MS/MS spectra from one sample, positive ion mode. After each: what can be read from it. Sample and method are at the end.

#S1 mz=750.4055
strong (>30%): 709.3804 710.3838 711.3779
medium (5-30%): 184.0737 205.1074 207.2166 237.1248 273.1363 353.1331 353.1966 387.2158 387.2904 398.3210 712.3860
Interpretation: Best ion formula, uncertain: C39H60NO13+. This spectrum alone may not be enough to confirm it. Estimated probability 0.52. RT = 9.3 min.
Peak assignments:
  m/z 712.3860 C36H58NO13+
  m/z 711.3779 C36H57NO13+•
  m/z 710.3838 C37H58O13+•
  m/z 709.3804 C37H57O13+
  m/z 387.2904 C25H39O3+
  m/z 387.2158 C23H31O5+
  m/z 353.1966 C19H29O6+
  m/z 353.1331 C28H17+
  m/z 273.1363 C16H19NO3+•
  m/z 205.1074 C9H17O5+
  m/z 184.0737 C9H12O4+•

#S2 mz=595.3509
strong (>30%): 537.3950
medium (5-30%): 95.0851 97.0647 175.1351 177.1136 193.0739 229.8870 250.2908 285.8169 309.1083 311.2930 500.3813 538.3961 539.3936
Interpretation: By mass alone: 95.0851 C7H11+. No formula scored well. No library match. RT = 9.6 min

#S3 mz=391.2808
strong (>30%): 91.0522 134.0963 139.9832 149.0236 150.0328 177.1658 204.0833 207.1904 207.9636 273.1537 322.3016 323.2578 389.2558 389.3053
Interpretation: By mass alone: 134.0963 C9H12N+. No formula scored well. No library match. RT = 10.8 min

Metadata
Sample origin: Mus musculus
Mass spectrometer: maXis
Sample: genotype: germ free; method: extraction ethanol-water (9:1); C18 positive ESI; extract: ethanol-water (9:1); sex: female; health: healthy
Project: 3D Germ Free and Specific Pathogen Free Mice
